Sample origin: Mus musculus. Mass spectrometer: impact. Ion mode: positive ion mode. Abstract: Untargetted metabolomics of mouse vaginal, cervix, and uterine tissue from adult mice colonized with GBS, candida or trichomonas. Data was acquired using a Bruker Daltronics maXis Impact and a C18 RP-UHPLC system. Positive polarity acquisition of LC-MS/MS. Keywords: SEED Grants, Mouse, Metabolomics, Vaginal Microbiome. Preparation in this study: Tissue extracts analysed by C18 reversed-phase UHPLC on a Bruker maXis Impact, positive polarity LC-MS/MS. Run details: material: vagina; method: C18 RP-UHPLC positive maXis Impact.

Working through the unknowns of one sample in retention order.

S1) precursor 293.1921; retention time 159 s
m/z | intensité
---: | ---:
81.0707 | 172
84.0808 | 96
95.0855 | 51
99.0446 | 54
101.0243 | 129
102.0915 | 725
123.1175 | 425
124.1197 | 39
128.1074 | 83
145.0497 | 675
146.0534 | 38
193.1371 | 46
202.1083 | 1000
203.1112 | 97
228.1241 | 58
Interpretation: By mass alone: 123.1175 C9H15+, 95.0855 C7H11+, 84.0808 C5H10N+, 81.0707 C6H9+. Formula: undetermined. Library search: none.

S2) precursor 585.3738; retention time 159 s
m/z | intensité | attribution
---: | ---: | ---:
102.0910 | 390 | C5H12NO+
123.1148 | 108 | 
202.1078 | 449 | C9H16NO4+
203.1123 | 122 | 
284.1876 | 171 | C15H26NO4+
302.1960 | 124 | C15H28NO5+
385.2726 | 130 | C20H37N2O5+
402.2141 | 74 | C19H32NO8+
558.0142 | 85 | 
585.3744 | 1000 | C30H53N2O9+ (precursor)
Interpretation: Ion C30H53N2O9+, likely [M+H]+ of C30H52N2O9; structure open.

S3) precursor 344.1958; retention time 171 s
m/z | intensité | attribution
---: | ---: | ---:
123.1182 | 73 | C9H15+
143.0945 | 63 | 
145.0506 | 135 | C7H8NNaO+•
156.1052 | 41 | 
202.1078 | 334 | C10H15N2NaO+•
203.1112 | 48 | 
344.1938 | 1000 | C17H27N3NaO3+ (precursor)
Interpretation: Best ion formula, uncertain: C17H27N3NaO3+. This ion alone may not settle the call.

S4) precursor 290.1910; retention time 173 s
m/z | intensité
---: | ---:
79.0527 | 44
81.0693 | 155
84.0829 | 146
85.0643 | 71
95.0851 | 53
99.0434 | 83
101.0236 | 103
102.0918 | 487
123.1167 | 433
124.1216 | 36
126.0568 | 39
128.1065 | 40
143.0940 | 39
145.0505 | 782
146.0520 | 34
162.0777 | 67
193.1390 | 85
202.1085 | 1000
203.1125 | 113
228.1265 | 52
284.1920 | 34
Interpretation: By mass alone: 123.1167 C9H15+, 95.0851 C7H11+. Formula: undetermined. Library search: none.

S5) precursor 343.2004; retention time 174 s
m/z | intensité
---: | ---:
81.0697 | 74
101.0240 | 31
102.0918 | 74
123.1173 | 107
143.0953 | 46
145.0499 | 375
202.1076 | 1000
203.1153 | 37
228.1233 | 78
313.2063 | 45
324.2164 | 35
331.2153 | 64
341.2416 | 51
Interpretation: By mass alone: 123.1173 C9H15+, 81.0697 C6H9+. Formula: undetermined. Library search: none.

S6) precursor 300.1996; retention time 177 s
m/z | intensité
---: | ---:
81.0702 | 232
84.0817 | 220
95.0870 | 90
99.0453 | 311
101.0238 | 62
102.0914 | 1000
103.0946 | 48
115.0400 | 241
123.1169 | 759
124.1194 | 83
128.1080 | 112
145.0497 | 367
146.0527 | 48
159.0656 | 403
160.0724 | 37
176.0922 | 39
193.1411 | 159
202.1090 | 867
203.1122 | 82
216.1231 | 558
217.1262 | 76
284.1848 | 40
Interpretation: Reads as magnesium adduct ion (MgC12H31NO4Na+).

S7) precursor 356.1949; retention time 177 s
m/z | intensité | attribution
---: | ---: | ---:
164.1078 | 66 | C10H14NO+
244.1210 | 27 | 
271.1422 | 316 | C14H20N2NaO2+ (C4H7NO lost)
272.1477 | 59 | 
356.1953 | 1000 | C18H27N3NaO3+ (precursor)
Interpretation: Ion C18H27N3NaO3+, likely [M+Na]+ of C18H27N3O3; structure open. This ion alone may not settle the call.

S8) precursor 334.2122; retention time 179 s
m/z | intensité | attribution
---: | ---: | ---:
81.0705 | 59 | C6H9+
84.9618 | 64 | 
98.0607 | 91 | C5H8NO+
102.0933 | 97 | 
123.1169 | 134 | C9H15+
124.0756 | 625 | C7H10NO+
136.1113 | 43 | 
143.0962 | 90 | 
145.0495 | 66 | 
149.0599 | 78 | C9H9O2+
164.1084 | 1000 | C10H14NO+
165.1143 | 87 | 
202.1059 | 173 | 
209.1352 | 68 | 
215.1304 | 48 | 
249.1616 | 123 | C14H21N2O2+ (C4H7NO lost)
331.2149 | 45 | 
Interpretation: Ion C18H28N3O3+, likely [M+H]+ of C18H27N3O3; structure open.
Possible structures for C18H27N3O3 [M+H]+ (probability): O=C1CCCN1C=CCC(CCN1CCCC1=O)N1CCCC1=O (in silico), p=7% | O=C1CCCN1C1CC(N2CCCC2=O)CC(N2CCCC2=O)C1 (in silico), p=3% | none of these, p=90%

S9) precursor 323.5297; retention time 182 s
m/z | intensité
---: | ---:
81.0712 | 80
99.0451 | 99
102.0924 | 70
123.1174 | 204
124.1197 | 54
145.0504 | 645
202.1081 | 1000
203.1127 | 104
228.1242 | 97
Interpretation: By mass alone: 123.1174 C9H15+, 102.0924 C5H12NO+, 99.0451 C5H7O2+. Formula: undetermined. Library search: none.

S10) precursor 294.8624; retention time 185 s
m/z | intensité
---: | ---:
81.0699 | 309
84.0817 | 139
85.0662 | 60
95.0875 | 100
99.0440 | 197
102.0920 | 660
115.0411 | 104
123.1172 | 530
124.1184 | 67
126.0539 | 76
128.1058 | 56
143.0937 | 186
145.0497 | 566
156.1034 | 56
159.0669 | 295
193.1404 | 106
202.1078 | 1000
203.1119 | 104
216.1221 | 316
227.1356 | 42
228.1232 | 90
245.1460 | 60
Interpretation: By mass alone: 84.0817 C5H10N+, 81.0699 C6H9+. Formula: undetermined. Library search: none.

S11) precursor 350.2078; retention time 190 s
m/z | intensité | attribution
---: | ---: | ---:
81.0707 | 64 | C6H9+
84.0804 | 41 | C5H10N+
99.0449 | 86 | C5H7O2+
101.0231 | 45 | C4H5O3+
102.0916 | 135 | C5H12NO+
115.0390 | 111 | C5H7O3+
123.1171 | 277 | C9H15+
140.1426 | 37 | 
143.0958 | 202 | 
145.0501 | 492 | C6H9O4+
146.0529 | 34 | 
159.0659 | 217 | C7H11O4+
162.0769 | 49 | C6H12NO4+
202.1081 | 1000 | C9H16NO4+
203.1097 | 89 | 
216.1241 | 385 | C10H18NO4+
217.1263 | 40 | 
228.1240 | 74 | C11H18NO4+
243.1466 | 54 | 
245.1534 | 37 | 
250.1547 | 39 | 
324.2195 | 75 | 
Interpretation: Ion C18H28N3O4+, likely [M+H]+ of C18H27N3O4; structure open. This scan alone may not settle the call.
Possible structures for C18H27N3O4 [M+H]+ (probability): Leu-Ala-Phe, CC(C)CC(N)C(=O)NC(C)C(=O)NC(Cc1ccccc1)C(=O)O, p=6% | Phe-Ala-Ile, CCC(C)C(NC(=O)C(C)NC(=O)C(N)Cc1ccccc1)C(=O)O, p=6% | Phe-Ile-Ala, CCC(C)C(NC(=O)C(N)Cc1ccccc1)C(=O)NC(C)C(=O)O, p=4% | Ala-Phe-Leu, CC(C)CC(NC(=O)C(Cc1ccccc1)NC(=O)C(C)N)C(=O)O, p=4% | Phe-Leu-Ala, CC(C)CC(NC(=O)C(N)Cc1ccccc1)C(=O)NC(C)C(=O)O, p=4% | none of these, p=76%

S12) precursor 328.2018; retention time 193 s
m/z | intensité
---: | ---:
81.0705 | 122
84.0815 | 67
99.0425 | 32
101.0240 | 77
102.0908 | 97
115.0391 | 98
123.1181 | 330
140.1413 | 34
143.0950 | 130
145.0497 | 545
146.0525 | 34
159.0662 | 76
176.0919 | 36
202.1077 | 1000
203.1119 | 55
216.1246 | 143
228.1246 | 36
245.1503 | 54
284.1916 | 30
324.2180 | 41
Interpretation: By mass alone: 123.1181 C9H15+, 115.0391 C5H7O3+, 101.0240 C4H5O3+, 84.0815 C5H10N+, 81.0705 C6H9+. Formula: undetermined. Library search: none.

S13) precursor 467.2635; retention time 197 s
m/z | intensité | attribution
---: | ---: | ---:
129.1059 | 57 | 
190.1223 | 55 | 
202.1120 | 67 | C12H14N2O+•
382.2110 | 621 | C20H29N3NaO3+ (C4H7NO lost)
383.2142 | 164 | 
465.2250 | 48 | 
467.2628 | 1000 | C24H36N4NaO4+ (precursor)
Interpretation: Best ion formula, uncertain: C24H36N4NaO4+.
Possible structures for C24H36N4O4 [M+Na]+ (probability): CCCNC(=O)N(C)CC1Oc2ncc(C3=CCCC3)cc2C(=O)N(C(C)CO)CC1C, p=7% | CC(C)NC(=O)N1CCC(CC(=O)O)C(CCN2CC3CC(C2)c2cccc(=O)n2C3)C1, p=4% | none of these, p=89%

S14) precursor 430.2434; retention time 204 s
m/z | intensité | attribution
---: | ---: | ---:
81.0715 | 54 | 
84.0821 | 36 | 
99.0446 | 56 | C5H7O2+
102.0917 | 84 | C5H12NO+
115.0398 | 131 | C5H7O3+
123.1169 | 222 | C9H15+
145.0498 | 38 | 
159.0658 | 352 | C7H11O4+
176.0923 | 49 | C7H14NO4+
202.1066 | 81 | 
216.1236 | 1000 | C10H18NO4+
217.1269 | 123 | 
242.1384 | 64 | C12H20NO4+
430.2439 | 101 | C21H36NO8+ (precursor)
Interpretation: Likely COC(=O)CCC(=O)OCCN1C(C)(C)CC(OC(=O)CCC(=O)OC)CC1(C)C (C21H35NO8, [M+H]+).
Possible structures for C21H35NO8 [M+H]+ (probability): COC(=O)CCC(=O)OCCN1C(C)(C)CC(OC(=O)CCC(=O)OC)CC1(C)C, p=78% | none of these, p=22%

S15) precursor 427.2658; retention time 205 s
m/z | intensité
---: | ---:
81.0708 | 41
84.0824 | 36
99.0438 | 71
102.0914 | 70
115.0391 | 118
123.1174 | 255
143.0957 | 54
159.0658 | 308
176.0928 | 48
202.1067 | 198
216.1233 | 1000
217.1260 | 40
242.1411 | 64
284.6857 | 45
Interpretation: By mass alone: 123.1174 C9H15+, 115.0391 C5H7O3+. Formula: undetermined. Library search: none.

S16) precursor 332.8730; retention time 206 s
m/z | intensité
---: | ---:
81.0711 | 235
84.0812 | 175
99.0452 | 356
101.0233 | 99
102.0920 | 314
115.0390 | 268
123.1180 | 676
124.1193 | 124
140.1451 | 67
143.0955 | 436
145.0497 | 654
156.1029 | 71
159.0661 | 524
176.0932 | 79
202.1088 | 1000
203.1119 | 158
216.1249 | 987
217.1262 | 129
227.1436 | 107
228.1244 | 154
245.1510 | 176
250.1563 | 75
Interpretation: By mass alone: 123.1180 C9H15+, 115.0390 C5H7O3+, 102.0920 C5H12NO+, 101.0233 C4H5O3+, 99.0452 C5H7O2+, 84.0812 C5H10N+, 81.0711 C6H9+. Often a marker: 84.0812 (lysine or pipecolate immonium); isomers are possible. Formula: undetermined. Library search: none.

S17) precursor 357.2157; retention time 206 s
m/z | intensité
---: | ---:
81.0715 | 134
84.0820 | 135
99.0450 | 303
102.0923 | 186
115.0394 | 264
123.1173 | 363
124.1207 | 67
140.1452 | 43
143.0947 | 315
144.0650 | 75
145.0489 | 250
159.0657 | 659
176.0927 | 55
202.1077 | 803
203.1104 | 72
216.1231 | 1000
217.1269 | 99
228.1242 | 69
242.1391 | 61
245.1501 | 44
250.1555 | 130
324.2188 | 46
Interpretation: Reads as magnesium adduct ion (MgC17H34N2O2Cl+).

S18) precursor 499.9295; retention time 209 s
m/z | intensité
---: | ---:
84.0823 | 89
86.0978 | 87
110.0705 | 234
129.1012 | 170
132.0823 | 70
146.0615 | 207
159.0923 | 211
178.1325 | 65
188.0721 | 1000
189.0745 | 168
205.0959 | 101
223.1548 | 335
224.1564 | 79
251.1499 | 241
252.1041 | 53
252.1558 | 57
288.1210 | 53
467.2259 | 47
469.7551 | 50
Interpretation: By mass alone: 159.0923 C10H11N2+, 132.0823 C9H10N+. Often a marker: 159.0923 (tryptophan immonium); isomers are possible. Formula: undetermined. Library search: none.

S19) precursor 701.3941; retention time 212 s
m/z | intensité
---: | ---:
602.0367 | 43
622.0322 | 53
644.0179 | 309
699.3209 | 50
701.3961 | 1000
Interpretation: Best ion formula, uncertain: C30H62NaO16+. This ion alone may not settle the call.

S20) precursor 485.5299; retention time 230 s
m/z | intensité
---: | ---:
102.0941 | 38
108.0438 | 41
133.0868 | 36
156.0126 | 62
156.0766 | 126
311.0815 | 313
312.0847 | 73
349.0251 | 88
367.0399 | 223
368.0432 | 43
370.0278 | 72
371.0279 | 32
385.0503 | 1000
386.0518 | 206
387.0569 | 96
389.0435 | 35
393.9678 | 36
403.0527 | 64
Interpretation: Likely inorganic or metal-containing ion. This scan alone may not settle the call.

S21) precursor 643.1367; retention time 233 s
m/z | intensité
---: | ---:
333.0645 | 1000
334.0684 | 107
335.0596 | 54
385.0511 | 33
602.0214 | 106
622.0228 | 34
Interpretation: Best ion formula, uncertain: C24H28N8NaO8S2+.

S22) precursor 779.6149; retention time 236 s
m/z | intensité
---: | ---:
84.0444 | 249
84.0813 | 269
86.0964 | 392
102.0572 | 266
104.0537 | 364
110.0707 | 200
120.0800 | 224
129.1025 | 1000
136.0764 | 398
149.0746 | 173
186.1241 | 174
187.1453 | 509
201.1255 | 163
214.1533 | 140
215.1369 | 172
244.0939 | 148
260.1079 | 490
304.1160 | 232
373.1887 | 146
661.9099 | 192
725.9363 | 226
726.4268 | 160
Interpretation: By mass alone: 136.0764 C8H10NO+, 86.0964 C5H12N+, 84.0813 C5H10N+, 84.0444 C4H6NO+. Often a marker: 136.0764 (tyrosine immonium), 86.0964 (leucine or isoleucine immonium), 84.0813 (lysine or pipecolate immonium); isomers are possible. Formula: undetermined. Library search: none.
